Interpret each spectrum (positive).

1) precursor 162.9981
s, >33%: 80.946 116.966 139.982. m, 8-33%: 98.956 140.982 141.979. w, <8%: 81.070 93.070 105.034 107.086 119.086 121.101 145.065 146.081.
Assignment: Reads as inorganic or metal-containing ion. Eluted at 4.3 min.

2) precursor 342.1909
s, >33%: 74.097 [C4H12N+] 185.071 239.179 261.149 [C16H21O3+ (CH7NO3 lost)] 273.102. m, 8-33%: 163.112 [C11H15O+] 197.133 [C15H17+] 215.143 [C15H19O+] 233.154 [C15H21O2+] 243.138 [C16H19O2+ (CH9NO4 lost)] 274.105 285.185 288.196 302.211.
Assignment: Tentative composition C17H28NO6+. Eluted at 4.3 min.

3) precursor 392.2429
s, >33%: 147.080 [C10H11O+] 149.096 187.112 [C13H15O+] 269.190 [C19H25O+] 271.206 [C19H27O+]. m, 8-33%: 60.045 74.097 107.086 [C8H11+] 131.086 147.117 253.195 [C19H25+] 299.200 [C20H27O2+ (C2H7NO3 lost)] 315.195 317.210.
Assignment: Tentative composition C22H34NO5+. Eluted at 4.3 min.

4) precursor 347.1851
s, >33%: 74.097 81.070 [C6H9+] 107.086 [C8H11+] 109.102 [C8H13+] 133.101 159.117 171.117 [C13H15+] 227.143 [C16H19O+] 257.189 [C18H25O+ (C2H2O4 lost)] 283.169 [C19H23O2+ (CH2O2 + H2O lost)] 285.184 301.179 [C19H25O3+ (CH2O2 lost)] 331.191 347.184 [precursor].
Assignment: Composition C20H27O5+; not identified further. Eluted at 4.3 min.

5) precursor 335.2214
s, >33%: 74.097 95.086 [C7H11+] 107.086 [C8H11+] 109.101 [C8H13+] 119.086 [C9H11+] 121.101 135.117 145.101 147.117 163.112 [C11H15O+] 167.107 [C10H15O2+] 271.205 289.216 [C19H29O2+ (CH2O2 lost)] 335.222 [precursor].
Assignment: C20H31O4+; most likely C20H30O4 as [M+H]+. No structure assigned. Eluted at 4.3 min.
Ranked candidates for C20H30O4 [M+H]+: Agathic acid, C=C1CCC2C(C)(C(=O)O)CCCC2(C)C1CCC(C)=CC(=O)O, p=7%; CC1(C(=O)O)CCCC2(C)C3CCC4CC3(CCC12)CC4C(=O)O, p=7%; C=CC1(C)CC(O)C2(CCC3C(C)(C(=O)O)CCCC3(C)C2=O)C1, p=5%; 9,13-Epidioxy-8(14)-abieten-18-oic acid, CC(C)C12C=C3CCC4C(C)(C(=O)O)CCCC4(C)C3(CC1)OO2, p=5%; something else, p=76%

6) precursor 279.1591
s, >33%: 81.070 [C6H9+] 95.086 [C7H11+] 105.070 [C8H9+] 107.086 [C8H11+] 109.101 [C8H13+] 119.086 [C9H11+] 121.101 189.127 [C13H17O+ (C3H6O3 lost)] 197.133 [C15H17+ (CH6O4 lost)] 215.143 [C15H19O+ (CH2O2 + H2O lost)] 217.122 [C14H17O2+ (C2H6O2 lost)] 233.154 [C15H21O2+ (CH2O2 lost)] 257.047 261.149 [C16H21O3+ (H2O lost)].
Assignment: C16H23O4+; most likely C16H22O4 as [M+H]+. No structure assigned. Eluted at 4.3 min.

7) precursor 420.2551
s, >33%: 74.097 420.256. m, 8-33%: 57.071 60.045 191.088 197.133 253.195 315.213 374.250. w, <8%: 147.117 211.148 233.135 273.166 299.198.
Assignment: Neutral losses: CH2O2 to 374.250. No formula scored well. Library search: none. Eluted at 4.3 min.

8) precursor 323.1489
s, >33%: 74.097 217.122 [C14H17O2+]. m, 8-33%: 81.070 [C6H9+] 93.070 [C7H9+] 95.086 [C7H11+] 107.086 [C8H11+] 121.101 159.116 167.107 [C10H15O2+] 213.128 [C15H17O+] 231.138 [C15H19O2+ (C2H4O4 lost)] 263.128 [C15H19O4+ (C2H4O2 lost)] 277.144 [C16H21O4+ (CH2O2 lost)] 323.147 [precursor].
Assignment: C17H23O6+; most likely C17H22O6 as [M+H]+. No structure assigned. Eluted at 4.4 min.

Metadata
Source given for the study: environmental samples
Mass spectrometer: Q Exactive HF
Preparation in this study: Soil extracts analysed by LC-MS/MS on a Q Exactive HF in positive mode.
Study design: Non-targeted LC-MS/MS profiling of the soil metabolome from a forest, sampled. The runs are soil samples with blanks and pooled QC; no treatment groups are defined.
Setting: forest
Material: forest soil
Method: positive mode LC-MS/MS, Q Exactive HF
Project: Tuebingen Forest Soil Meta-Metabolome
Tags: Soil, Meta-Metabolome
